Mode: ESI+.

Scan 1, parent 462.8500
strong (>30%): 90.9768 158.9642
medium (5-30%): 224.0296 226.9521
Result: Reads as salt cluster ion (C4H8O10Cl2Na6K+). Estimated probability 0.87. Retention 7.6 min.

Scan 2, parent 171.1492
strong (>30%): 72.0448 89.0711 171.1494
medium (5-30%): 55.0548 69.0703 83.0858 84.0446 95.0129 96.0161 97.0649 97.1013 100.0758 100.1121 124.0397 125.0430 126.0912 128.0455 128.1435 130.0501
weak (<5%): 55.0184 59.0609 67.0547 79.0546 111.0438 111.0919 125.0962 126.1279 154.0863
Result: Tentatively 3-Cyclohexyl-1,1-dimethylurea, CN(C)C(=O)NC1CCCCC1 or a related isomer (C9H18N2O, [M+H]+). Estimated probability 0.57. Retention 7.6 min.
Fragment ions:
55.0184: C3H3O+
55.0548: C4H7+
69.0703: C5H9+
72.0448: C3H6NO+ (loss of C6H13N)
83.0858: C6H11+ (loss of C3H8N2O)
84.0446: C4H6NO+ (loss of C5H13N)
89.0711: C3H9N2O+ (loss of C6H10)
97.0649: C6H9O+ (loss of C3H10N2)
97.1013: C7H13+ (loss of C2H6N2O)
100.0758: C5H10NO+ (loss of C4H9N)
100.1121: C6H14N+ (loss of C3H5NO)
126.0912: C7H12NO+ (loss of C2H7N)
128.1435: C8H18N+ (loss of HNCO)
171.1494: precursor
Possible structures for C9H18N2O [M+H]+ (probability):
45% 3-Cyclohexyl-1,1-dimethylurea, CN(C)C(=O)NC1CCCCC1
55% other

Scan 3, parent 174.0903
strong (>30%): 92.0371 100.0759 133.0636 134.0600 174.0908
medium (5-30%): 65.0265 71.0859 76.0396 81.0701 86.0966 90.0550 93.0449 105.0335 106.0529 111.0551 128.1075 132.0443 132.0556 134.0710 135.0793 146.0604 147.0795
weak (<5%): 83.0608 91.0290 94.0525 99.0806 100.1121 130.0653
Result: Best ion formula, uncertain: C11H12NO+. The call may need more than this one scan. Retention 7.6 min.

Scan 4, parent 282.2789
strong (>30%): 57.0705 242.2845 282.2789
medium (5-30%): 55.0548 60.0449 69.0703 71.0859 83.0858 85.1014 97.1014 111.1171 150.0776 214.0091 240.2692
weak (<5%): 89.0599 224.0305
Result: Best ion formula, uncertain: C18H36NO+. Estimated probability 0.61. Retention 7.6 min.
Fragment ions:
55.0548: C4H7+
57.0705: C4H9+
60.0449: C2H6NO+
69.0703: C5H9+
71.0859: C5H11+
83.0858: C6H11+
85.1014: C6H13+
97.1014: C7H13+
111.1171: C8H15+
240.2692: C16H34N+ (loss of C2H2O)
282.2789: precursor
Possible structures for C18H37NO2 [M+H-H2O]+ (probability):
13% N-[(2S,3R)-3-hydroxyhexadecan-2-yl]acetamide, CCCCCCCCCCCCCC(O)C(C)NC(C)=O
5% N-(16-hydroxyhexadecyl)acetamide, CC(=O)NCCCCCCCCCCCCCCCCO
3% N-(1-hydroxyhexadecan-2-yl)acetamide, CCCCCCCCCCCCCCC(CO)NC(C)=O
79% other

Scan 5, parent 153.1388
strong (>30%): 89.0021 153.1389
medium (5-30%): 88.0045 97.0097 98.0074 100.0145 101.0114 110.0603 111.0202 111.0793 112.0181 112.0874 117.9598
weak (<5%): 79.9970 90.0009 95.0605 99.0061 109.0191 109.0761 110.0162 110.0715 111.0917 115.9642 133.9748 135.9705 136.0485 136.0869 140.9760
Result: Ion formula C9H17N2+; adduct and structure open. A better scan would help confirm this. Much of the strong signal is not assigned to this ion. Retention 7.7 min.

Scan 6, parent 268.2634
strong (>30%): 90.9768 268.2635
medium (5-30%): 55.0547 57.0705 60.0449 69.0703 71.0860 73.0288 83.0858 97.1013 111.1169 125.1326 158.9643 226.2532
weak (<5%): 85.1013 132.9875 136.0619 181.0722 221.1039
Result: Best ion formula, uncertain: C17H34NO+. Retention 7.7 min.

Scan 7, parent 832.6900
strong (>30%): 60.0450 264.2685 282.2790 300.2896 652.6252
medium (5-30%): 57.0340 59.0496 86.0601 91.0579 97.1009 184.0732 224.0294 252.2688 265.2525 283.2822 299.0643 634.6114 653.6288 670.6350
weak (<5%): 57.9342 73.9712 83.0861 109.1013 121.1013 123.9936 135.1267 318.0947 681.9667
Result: Probably HexCer 41:0;O4, C47H93NO10, as [M+H]+. Estimated probability 0.89. Retention 7.7 min.
Fragment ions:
57.0340: C3H5O+
59.0496: C3H7O+
60.0450: C2H6NO+
83.0861: C6H11+
86.0601: C4H8NO+
97.1009: C7H13+
109.1013: C8H13+
121.1013: C9H13+
184.0732: C9H12O4+•
252.2688: C17H34N+
264.2685: C18H34N+
265.2525: C18H33O+
282.2790: C18H36NO+
300.2896: C18H38NO2+
634.6114: C41H80NO3+
652.6252: C41H82NO4+
670.6350: C41H84NO5+

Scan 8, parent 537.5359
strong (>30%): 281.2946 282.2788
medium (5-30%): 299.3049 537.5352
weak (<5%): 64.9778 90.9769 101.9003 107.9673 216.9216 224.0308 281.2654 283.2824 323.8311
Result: Tentatively N-[2-(hexadecanoylamino)ethyl]hexadecanamide, CCCCCCCCCCCCCCCC(=O)NCCNC(=O)CCCCCCCCCCCCCCC or a related isomer (C34H68N2O2, [M+H]+). Likely class: Fatty Acyls. Estimated probability 0.67. Retention 7.7 min.
Fragment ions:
281.2946: C18H37N2+
282.2788: C18H36NO+
299.3049: C18H39N2O+
537.5352: precursor
Possible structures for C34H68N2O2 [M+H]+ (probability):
67% N-[2-(hexadecanoylamino)ethyl]hexadecanamide, CCCCCCCCCCCCCCCC(=O)NCCNC(=O)CCCCCCCCCCCCCCC
33% other

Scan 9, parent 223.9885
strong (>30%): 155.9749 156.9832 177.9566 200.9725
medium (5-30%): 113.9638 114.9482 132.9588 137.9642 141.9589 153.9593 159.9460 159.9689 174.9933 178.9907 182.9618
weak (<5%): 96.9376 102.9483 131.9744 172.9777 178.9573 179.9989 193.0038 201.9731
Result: Reads as inorganic or metal-containing ion. Estimated probability 0.80. Retention 7.7 min.

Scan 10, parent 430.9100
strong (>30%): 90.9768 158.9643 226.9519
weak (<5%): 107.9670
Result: Reads as inorganic or metal-containing ion. Estimated probability 0.80. Retention 7.7 min.

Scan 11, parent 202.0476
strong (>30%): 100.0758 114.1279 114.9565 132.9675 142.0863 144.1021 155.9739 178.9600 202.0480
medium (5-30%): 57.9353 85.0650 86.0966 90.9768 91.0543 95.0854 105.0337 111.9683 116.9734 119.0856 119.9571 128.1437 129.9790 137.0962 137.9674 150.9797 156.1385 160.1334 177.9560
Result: Ion formula C9H9NNaO3+; adduct and structure open. Another ion of the same compound would help confirm this. Much of the strong signal is not assigned to this ion. Retention 7.7 min.

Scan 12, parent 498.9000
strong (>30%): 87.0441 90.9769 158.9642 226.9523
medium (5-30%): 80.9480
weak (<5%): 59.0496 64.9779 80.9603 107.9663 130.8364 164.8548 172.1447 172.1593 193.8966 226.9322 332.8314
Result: Reads as salt cluster ion (C7H3O10F6Na6+). Estimated probability 0.96. Retention 7.7 min.

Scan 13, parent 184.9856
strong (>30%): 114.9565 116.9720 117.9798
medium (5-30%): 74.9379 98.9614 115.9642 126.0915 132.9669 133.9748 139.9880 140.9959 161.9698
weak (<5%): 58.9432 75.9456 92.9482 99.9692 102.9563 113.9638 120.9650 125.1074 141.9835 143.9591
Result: Reads as inorganic or metal-containing ion. Estimated probability 0.80. Retention 7.7 min.

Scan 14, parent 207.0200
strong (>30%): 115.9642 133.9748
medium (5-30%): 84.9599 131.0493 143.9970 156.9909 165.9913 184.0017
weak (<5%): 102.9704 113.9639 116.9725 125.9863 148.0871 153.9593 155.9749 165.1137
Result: Reads as inorganic or metal-containing ion. Estimated probability 0.80. Retention 7.7 min.

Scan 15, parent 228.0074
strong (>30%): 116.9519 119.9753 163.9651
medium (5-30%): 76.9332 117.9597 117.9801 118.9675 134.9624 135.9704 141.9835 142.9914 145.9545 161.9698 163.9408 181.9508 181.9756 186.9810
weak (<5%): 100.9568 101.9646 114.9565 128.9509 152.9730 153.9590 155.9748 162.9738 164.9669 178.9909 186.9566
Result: Reads as inorganic or metal-containing ion. Estimated probability 0.80. Retention 7.7 min.

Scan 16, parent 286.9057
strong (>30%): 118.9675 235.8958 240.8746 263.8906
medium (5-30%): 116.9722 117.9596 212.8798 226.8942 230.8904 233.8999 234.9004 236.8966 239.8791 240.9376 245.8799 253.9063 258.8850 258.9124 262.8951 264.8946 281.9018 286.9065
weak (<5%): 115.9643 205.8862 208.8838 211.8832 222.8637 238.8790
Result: Reads as inorganic or metal-containing ion. Estimated probability 0.80. Retention 7.7 min.

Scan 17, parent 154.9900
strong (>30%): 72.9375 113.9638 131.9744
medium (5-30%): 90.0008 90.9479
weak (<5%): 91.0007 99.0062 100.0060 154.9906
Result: Reads as inorganic or metal-containing ion. Estimated probability 0.80. Retention 7.7 min.

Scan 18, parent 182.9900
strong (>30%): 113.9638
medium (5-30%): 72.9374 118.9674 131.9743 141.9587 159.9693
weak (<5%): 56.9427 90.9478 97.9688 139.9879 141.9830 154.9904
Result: Reads as inorganic or metal-containing ion. Estimated probability 0.80. Retention 7.7 min.

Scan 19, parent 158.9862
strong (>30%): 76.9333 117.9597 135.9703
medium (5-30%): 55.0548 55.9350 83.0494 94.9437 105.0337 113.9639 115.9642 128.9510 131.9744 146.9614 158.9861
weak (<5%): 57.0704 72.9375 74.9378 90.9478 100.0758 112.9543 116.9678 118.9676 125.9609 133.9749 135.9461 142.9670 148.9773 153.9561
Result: Reads as inorganic or metal-containing ion. Estimated probability 0.80. Retention 7.7 min.

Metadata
Species: Homo sapiens
Acquired on: Q Exactive
Preparation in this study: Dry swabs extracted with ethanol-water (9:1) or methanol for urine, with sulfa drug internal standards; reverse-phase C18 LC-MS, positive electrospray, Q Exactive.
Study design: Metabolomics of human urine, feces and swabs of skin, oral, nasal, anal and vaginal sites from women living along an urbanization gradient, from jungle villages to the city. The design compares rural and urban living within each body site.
Material: urine
Extract: methanol
Method: C18 positive ESI, Q Exactive
Clinical group: healthy
Study: Amerindians UrbanizationGradient
